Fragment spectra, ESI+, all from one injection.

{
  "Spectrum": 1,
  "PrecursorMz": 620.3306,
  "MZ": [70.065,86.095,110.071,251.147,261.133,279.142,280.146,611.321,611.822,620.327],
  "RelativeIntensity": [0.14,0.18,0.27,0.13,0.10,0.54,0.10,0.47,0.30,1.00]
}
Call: Fragments with one fitting formula: 110.071 C5H8N3+, 70.065 C4H8N+. Commonly read as 110.071 (histidine immonium), 70.065 (proline immonium), though other structures fit. No formula scored well. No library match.

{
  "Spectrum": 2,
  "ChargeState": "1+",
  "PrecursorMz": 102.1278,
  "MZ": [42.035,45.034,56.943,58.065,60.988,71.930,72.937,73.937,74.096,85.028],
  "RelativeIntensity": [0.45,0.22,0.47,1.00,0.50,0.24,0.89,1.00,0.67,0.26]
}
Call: Precursor loses C2H4 to 74.096. C6H16N+; most likely C6H15N as [M+H]+. No structure assigned. Some main peaks are unassigned, so the spectrum may be mixed.

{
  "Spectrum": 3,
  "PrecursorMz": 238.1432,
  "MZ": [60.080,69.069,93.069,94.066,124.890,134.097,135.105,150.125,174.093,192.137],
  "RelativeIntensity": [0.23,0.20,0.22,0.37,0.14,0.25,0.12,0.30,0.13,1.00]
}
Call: Precursor loses CH2O2 to 192.137. Best ion formula, uncertain: C13H20NO3+. Estimated probability 0.68.

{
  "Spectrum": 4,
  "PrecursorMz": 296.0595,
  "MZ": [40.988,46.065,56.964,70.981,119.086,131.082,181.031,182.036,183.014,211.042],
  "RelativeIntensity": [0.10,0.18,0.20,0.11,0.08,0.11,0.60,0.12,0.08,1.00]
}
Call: Fragments with one fitting formula: 46.065 C2H8N+. Formula candidates: C13H14NO5S+ 0.31. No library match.

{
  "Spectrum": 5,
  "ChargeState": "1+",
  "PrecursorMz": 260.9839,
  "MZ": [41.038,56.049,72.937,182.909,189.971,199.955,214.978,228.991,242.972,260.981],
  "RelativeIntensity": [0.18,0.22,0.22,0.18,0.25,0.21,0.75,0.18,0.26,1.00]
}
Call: Precursor loses H2O to 242.972, CH2O2 to 214.978. Fragments with one fitting formula: 56.049 C3H6N+. No formula scored well. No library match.

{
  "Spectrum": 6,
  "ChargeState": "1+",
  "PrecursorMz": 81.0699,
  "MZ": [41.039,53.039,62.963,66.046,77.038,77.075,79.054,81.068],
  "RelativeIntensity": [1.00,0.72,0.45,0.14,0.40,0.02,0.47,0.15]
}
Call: Precursor loses C2H4 to 53.039. Peaks explained: 53.039 C4H5+, 41.039 C3H5+. Best ion formula, uncertain: C6H9+. Estimated probability 0.73.

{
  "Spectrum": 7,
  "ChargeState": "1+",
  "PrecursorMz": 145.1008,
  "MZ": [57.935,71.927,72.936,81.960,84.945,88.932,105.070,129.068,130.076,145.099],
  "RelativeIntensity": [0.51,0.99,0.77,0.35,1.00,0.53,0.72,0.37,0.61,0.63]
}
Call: No formula scored well. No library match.

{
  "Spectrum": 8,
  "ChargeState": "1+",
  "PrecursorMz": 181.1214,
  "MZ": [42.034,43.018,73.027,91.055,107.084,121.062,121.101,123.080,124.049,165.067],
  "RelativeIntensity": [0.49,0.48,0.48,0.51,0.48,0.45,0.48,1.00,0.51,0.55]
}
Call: Precursor loses C2H4O2 to 121.101. Fragments with one fitting formula: 123.080 C8H11O+, 121.101 C9H13+, 43.018 C2H3O+. No formula scored well. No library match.

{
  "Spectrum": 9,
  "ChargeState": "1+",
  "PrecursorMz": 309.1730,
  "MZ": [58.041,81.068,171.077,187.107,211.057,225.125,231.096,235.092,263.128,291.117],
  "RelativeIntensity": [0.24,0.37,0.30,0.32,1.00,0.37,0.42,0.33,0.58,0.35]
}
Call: No formula scored well. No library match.

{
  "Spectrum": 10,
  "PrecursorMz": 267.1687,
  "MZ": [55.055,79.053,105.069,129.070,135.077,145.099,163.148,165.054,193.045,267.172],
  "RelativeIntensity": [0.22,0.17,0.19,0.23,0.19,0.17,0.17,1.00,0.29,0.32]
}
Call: Fragments with one fitting formula: 163.148 C12H19+, 105.069 C8H9+. No formula scored well. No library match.

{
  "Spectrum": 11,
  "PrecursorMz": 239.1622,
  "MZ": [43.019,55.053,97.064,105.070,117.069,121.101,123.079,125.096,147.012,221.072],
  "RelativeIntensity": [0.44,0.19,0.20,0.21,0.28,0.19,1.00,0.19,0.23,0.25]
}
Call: Fragments with one fitting formula: 125.096 C8H13O+, 97.064 C6H9O+. No formula scored well. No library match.

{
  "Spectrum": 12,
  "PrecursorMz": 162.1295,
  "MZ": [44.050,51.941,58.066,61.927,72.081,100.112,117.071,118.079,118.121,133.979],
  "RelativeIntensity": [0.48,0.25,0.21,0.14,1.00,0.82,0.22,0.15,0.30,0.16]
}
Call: Precursor loses C2H7N to 117.071. Fragments with one fitting formula: 100.112 C6H14N+, 72.081 C4H10N+. No formula scored well. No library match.

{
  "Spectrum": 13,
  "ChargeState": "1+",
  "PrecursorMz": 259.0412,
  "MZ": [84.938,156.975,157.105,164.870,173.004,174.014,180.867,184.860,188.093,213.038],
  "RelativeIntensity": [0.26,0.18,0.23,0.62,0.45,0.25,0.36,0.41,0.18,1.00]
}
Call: No formula scored well. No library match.

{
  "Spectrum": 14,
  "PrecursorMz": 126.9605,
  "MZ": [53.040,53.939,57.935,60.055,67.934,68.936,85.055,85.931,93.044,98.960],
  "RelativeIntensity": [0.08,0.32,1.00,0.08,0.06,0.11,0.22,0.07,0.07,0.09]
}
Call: Likely inorganic or metal-containing ion. Estimated probability 0.80.

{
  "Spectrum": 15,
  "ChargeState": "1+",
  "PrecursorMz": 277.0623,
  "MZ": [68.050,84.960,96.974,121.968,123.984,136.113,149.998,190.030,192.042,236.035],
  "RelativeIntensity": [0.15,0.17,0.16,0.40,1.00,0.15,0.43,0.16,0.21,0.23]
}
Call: Fragments with one fitting formula: 68.050 C4H6N+. No formula scored well. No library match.

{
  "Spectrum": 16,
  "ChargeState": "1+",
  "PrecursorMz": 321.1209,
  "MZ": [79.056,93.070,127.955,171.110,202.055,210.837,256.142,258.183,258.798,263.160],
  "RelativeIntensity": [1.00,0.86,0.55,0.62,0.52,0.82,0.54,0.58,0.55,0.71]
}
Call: Fragments with one fitting formula: 93.070 C7H9+. No formula scored well. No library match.

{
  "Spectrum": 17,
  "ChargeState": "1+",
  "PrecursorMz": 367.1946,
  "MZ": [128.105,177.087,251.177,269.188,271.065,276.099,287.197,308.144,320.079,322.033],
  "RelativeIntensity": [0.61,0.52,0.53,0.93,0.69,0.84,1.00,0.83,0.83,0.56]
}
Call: No formula scored well. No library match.

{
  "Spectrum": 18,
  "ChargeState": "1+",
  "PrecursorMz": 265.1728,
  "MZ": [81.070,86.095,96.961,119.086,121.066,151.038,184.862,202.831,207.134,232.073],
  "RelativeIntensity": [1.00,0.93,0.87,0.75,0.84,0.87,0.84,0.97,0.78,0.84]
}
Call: Fragments with one fitting formula: 81.070 C6H9+. No formula scored well. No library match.

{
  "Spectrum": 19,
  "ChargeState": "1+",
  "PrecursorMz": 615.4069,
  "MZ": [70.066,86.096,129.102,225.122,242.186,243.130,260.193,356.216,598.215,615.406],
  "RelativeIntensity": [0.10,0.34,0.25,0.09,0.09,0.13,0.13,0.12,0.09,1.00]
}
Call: Assigned ions: 243.130 C6H19N4O6+, 129.102 C6H13N2O+, 86.096 C5H12N+. Best ion formula, uncertain: C29H55N6O8+. Estimated probability 0.58.

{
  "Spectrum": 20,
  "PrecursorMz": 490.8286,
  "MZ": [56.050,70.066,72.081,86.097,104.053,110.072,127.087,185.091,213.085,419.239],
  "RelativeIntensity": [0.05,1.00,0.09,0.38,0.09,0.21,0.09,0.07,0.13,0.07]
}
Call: Fragments with one fitting formula: 127.087 C6H11N2O+, 110.072 C5H8N3+, 86.097 C5H12N+. Commonly read as 110.072 (histidine immonium), 86.097 (leucine or isoleucine immonium), though other structures fit. No formula scored well. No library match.

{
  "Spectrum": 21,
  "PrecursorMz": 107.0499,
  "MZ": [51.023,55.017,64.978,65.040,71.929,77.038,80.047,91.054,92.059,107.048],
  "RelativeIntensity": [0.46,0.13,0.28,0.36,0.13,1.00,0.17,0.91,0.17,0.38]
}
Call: Precursor loses C2H2O to 65.040. Main product ions: 77.038 C6H5+, 55.017 C3H3O+, 51.023 C4H3+. Best ion formula, uncertain: C7H7O+.

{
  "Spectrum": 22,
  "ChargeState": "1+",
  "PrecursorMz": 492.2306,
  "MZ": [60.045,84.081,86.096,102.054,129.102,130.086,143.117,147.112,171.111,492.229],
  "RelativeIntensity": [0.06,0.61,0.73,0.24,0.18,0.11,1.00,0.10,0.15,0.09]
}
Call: Fragments with one fitting formula: 143.117 C7H15N2O+, 86.096 C5H12N+, 84.081 C5H10N+. Commonly read as 86.096 (leucine or isoleucine immonium), 84.081 (lysine or pipecolate immonium), though other structures fit. No formula scored well. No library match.

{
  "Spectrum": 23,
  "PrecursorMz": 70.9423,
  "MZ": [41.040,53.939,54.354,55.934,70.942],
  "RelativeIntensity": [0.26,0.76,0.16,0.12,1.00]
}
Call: Likely inorganic or metal-containing ion. Estimated probability 0.80.

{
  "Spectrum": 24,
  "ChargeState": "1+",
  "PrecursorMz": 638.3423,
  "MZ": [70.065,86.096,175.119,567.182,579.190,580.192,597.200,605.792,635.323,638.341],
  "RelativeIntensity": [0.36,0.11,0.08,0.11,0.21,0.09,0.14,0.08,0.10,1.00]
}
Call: Fragments with one fitting formula: 86.096 C5H12N+, 70.065 C4H8N+. Commonly read as 86.096 (leucine or isoleucine immonium), 70.065 (proline immonium), though other structures fit. No formula scored well. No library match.

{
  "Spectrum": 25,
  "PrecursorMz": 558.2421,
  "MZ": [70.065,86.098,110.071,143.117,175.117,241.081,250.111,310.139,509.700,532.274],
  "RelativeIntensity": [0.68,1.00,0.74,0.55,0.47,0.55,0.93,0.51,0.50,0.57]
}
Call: Fragments with one fitting formula: 143.117 C7H15N2O+, 110.071 C5H8N3+, 70.065 C4H8N+. Commonly read as 110.071 (histidine immonium), 70.065 (proline immonium), though other structures fit. No formula scored well. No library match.

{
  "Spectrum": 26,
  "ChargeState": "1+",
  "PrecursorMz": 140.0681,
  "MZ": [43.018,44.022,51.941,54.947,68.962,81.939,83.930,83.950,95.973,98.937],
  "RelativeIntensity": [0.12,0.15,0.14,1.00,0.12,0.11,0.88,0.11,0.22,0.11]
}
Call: Likely inorganic or metal-containing ion. Estimated probability 0.80.

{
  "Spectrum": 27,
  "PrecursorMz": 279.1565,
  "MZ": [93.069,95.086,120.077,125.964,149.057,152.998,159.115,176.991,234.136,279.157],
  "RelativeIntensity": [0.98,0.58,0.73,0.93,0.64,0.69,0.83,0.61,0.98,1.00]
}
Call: Precursor loses CH3NO to 234.136. Fragments with one fitting formula: 95.086 C7H11+. No formula scored well. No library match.

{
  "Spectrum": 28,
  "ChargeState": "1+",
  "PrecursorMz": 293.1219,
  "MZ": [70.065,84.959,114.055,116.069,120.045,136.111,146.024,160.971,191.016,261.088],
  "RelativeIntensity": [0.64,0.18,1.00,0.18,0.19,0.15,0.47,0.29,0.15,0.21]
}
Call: Fragments with one fitting formula: 136.111 C9H14N+, 114.055 C5H8NO2+, 70.065 C4H8N+. Commonly read as 70.065 (proline immonium), though other structures fit. No formula scored well. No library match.

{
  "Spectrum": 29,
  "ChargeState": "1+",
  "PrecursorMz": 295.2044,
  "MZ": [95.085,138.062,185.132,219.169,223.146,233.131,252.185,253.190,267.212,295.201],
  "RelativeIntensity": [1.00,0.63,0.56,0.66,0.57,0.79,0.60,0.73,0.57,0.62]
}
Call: Fragments with one fitting formula: 95.085 C7H11+. No formula scored well. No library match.

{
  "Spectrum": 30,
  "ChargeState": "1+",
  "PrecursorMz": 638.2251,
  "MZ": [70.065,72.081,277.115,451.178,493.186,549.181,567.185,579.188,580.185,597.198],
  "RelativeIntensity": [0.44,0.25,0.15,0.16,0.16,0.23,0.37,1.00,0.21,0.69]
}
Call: Fragments with one fitting formula: 72.081 C4H10N+, 70.065 C4H8N+. Commonly read as 70.065 (proline immonium), though other structures fit. No formula scored well. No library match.

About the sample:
Organism or sample type: Homo sapiens
Mass spectrometer: 6545 Q-TOF LC/MS
Dataset: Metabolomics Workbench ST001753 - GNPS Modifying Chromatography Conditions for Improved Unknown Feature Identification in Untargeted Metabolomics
